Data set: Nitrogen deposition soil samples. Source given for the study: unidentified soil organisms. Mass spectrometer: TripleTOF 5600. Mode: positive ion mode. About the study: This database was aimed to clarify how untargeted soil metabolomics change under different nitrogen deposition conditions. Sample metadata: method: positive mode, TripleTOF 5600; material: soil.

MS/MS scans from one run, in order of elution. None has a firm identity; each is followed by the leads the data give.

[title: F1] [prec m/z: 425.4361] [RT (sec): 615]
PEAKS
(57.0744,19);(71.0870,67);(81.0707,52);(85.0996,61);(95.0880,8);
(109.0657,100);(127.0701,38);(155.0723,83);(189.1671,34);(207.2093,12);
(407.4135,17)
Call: Composition C28H57O2+; not identified further. A better scan would help confirm this.

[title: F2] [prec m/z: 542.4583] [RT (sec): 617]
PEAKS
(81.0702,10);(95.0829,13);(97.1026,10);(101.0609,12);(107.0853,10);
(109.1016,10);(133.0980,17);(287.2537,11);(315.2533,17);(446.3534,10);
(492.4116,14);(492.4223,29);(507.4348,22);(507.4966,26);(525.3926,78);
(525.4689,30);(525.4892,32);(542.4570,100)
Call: Low-mass fragments fit 109.1016 C8H13+, 101.0609 C5H9O2+, 97.1026 C7H13+, 81.0702 C6H9+.

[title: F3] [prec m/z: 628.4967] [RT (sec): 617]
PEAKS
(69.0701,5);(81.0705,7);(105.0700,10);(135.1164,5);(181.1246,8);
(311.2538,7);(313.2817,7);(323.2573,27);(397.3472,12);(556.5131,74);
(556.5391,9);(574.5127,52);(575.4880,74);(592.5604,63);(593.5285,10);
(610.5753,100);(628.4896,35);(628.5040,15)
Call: Composition C39H66NO5+; not identified further. A better scan would help confirm this.

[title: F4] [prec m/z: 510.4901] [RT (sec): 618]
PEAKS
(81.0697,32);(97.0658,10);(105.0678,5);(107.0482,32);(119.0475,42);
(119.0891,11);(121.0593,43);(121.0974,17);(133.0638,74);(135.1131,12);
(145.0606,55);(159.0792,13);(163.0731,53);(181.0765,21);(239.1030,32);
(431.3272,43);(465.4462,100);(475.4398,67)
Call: Low-mass fragments fit 97.0658 C6H9O+, 81.0697 C6H9+.

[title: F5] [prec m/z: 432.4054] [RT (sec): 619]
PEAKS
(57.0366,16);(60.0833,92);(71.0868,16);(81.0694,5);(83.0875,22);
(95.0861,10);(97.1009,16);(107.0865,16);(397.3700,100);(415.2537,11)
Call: Best ion formula, uncertain: C25H54NO4+.
Fragment ions: 71.0868 C5H11+; 81.0694 C6H9+; 95.0861 C7H11+; 97.1009 C7H13+; 107.0865 C8H11+; 397.3700 C25H49O3+

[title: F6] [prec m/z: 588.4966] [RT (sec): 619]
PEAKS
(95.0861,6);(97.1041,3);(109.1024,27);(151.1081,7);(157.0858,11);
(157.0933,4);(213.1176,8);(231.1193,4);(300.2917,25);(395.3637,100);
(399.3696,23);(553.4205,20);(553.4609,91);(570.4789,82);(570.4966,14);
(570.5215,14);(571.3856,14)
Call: Losses from the precursor: H2O + NH3 to 553.4609. Low-mass fragments fit 109.1024 C8H13+, 95.0861 C7H11+.

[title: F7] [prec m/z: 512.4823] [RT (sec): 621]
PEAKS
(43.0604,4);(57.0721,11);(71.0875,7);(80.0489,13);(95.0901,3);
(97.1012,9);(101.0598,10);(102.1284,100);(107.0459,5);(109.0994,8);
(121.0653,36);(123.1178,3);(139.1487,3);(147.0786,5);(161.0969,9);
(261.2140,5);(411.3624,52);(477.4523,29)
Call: Ranked ion formulas (unconfirmed): C35H62NO+ 0.73. If right, neutral C35H61NO, [M+H]+. If C35H62NO+: main product ions: 411.3624 C29H47O+, 161.0969 C11H13O+, 121.0653 C8H9O+, 102.1284 C6H16N+, 97.1012 C7H13+, 80.0489 C5H6N+.

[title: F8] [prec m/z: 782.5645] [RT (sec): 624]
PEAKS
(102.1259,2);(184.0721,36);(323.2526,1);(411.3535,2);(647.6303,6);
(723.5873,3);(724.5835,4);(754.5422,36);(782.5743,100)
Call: Best ion formula, uncertain: C44H81NO8P+.
Fragment ions: 184.0721 C5H15NO4P+; 754.5422 C42H77NO8P+; 782.5743 C44H81NO8P+ (precursor)

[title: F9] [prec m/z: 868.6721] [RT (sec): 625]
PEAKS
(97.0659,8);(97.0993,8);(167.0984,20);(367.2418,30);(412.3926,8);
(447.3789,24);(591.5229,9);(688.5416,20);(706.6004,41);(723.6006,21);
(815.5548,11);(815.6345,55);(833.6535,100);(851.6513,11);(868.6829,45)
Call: Losses from the precursor: NH3 to 851.6513. Low-mass fragments fit 97.0659 C6H9O+.

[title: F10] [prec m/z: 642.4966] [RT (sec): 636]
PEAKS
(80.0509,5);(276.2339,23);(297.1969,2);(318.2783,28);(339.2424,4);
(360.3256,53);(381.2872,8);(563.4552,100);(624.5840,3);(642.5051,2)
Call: Ranked ion formulas (unconfirmed): C36H68NO8+ 0.21. Low-mass fragments fit 80.0509 C5H6N+.

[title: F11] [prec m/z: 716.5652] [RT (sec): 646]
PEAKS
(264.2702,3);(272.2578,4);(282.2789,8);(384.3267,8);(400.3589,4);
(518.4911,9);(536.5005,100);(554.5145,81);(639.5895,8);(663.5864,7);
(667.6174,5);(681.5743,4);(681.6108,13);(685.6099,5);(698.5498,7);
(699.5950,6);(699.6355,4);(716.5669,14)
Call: Likely formula C40H77NO9 ([M+H]+, ion C40H78NO9+). Class: Sphingolipids.
Fragment ions: 282.2789 C18H36NO+; 384.3267 C26H42NO+; 518.4911 C34H64NO2+; 536.5005 C34H66NO3+; 554.5145 C34H68NO4+; 716.5669 C40H78NO9+ (precursor)

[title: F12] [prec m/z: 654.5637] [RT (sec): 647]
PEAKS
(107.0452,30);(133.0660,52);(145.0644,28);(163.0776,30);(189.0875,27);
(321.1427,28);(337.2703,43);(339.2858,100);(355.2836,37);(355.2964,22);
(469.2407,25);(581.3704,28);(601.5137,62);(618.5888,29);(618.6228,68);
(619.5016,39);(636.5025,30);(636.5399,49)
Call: Best ion formula, uncertain: C39H76NO6+.

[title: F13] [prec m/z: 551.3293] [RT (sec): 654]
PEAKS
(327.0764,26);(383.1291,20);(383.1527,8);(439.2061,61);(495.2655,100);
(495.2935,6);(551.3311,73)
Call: Likely formula C34H47O4P ([M+H]+, ion C34H48O4P+).
Fragment ions: 327.0764 C18H16O4P+; 439.2061 C26H32O4P+; 495.2655 C30H40O4P+; 551.3311 C34H48O4P+ (precursor)
Chance of each structure for C34H47O4P [M+H]+: bis(2,4-ditert-butylphenyl) phenyl phosphate, CC(C)(C)c1ccc(OP(=O)(Oc2ccccc2)Oc2ccc(C(C)(C)C)cc2C(C)(C)C)c(C(C)(C)C)c1 0.28; CC(C)(C)c1ccc(OP(=O)(Oc2ccc(C(C)(C)C)cc2)Oc2ccc(C(C)(C)C)cc2C(C)(C)C)cc1 (in silico) 0.03; not listed 0.69

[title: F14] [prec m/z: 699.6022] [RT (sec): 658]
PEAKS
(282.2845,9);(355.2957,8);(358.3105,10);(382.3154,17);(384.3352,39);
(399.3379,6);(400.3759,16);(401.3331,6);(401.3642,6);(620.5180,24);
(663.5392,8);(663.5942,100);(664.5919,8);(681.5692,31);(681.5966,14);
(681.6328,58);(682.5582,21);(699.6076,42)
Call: Losses from the precursor: H2O to 681.5966.

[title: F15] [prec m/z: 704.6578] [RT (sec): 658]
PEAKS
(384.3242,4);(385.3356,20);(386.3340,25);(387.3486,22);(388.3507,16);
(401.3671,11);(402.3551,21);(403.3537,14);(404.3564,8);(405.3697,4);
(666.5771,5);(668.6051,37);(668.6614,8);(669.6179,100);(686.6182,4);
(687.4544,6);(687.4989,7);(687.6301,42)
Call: Losses from the precursor: NH3 to 687.6301, H2O + NH3 to 669.6179.

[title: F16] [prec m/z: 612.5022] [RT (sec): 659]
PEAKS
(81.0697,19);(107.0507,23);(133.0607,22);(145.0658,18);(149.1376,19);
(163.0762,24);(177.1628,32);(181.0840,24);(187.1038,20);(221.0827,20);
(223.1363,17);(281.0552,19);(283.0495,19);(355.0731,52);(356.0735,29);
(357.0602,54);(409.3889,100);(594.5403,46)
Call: Low-mass fragments fit 81.0697 C6H9+.

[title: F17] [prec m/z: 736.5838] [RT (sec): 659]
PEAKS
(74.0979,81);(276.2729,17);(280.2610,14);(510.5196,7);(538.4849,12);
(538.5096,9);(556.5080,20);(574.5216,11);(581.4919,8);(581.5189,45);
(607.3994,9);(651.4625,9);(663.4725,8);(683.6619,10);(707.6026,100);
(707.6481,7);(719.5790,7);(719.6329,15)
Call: Best ion formula, uncertain: C40H83NO8P+.
Fragment ions: 538.4849 C33H64NO4+; 556.5080 C37H66NO2+; 574.5216 C37H68NO3+; 581.4919 C32H70O6P+

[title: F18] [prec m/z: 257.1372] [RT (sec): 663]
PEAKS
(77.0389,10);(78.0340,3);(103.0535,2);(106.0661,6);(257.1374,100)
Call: Likely formula C11H22O5 ([M+Na]+, ion C11H22NaO5+). Class: Carboxylic acids and derivatives. Another ion of the same compound would help confirm this.
Fragment ions: 77.0389 C6H5+; 103.0535 C8H7+; 257.1374 C11H22NaO5+ (precursor)

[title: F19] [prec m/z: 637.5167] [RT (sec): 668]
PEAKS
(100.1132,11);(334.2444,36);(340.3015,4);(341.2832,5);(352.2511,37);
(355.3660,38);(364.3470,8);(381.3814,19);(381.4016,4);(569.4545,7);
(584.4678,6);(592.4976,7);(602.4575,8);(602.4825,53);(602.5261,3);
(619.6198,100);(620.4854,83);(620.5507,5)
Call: Losses from the precursor: H2O + NH3 to 602.4825. Low-mass fragments fit 100.1132 C6H14N+.

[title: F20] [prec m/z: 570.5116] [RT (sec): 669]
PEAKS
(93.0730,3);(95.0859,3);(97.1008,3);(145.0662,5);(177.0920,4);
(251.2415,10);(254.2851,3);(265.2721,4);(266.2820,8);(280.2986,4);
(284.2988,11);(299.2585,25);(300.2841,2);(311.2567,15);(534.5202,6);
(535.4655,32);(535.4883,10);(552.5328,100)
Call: Composition C34H68NO5+; not identified further. Much of the strong signal is not assigned to this ion.

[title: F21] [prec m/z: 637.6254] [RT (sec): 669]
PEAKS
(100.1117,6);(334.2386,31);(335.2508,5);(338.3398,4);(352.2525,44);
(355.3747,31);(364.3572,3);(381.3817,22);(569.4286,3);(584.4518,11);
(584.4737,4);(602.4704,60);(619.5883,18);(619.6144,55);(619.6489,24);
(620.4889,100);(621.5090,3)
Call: Losses from the precursor: H2O to 619.6144. Low-mass fragments fit 100.1117 C6H14N+.

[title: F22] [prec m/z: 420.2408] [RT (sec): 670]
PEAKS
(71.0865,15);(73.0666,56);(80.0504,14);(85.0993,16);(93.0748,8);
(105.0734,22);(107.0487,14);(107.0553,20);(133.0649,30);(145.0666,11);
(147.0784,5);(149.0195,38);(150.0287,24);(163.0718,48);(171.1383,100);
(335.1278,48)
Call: Low-mass fragments fit 80.0504 C5H6N+, 71.0865 C5H11+.

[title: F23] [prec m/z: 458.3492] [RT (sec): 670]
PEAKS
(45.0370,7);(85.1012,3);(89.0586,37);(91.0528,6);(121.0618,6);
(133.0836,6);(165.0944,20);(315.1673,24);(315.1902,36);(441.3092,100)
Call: Best ion formula, uncertain: C25H48NO6+.

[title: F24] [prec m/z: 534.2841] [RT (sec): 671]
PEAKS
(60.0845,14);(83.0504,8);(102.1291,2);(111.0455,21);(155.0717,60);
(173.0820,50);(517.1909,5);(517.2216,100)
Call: Low-mass fragments fit 111.0455 C6H7O2+, 83.0504 C5H7O+.

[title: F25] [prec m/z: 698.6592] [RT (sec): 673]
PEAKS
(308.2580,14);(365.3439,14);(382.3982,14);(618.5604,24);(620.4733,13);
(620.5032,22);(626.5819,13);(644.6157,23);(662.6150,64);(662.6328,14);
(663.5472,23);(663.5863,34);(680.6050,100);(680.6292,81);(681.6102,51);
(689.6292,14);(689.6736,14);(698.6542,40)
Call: Unassigned.
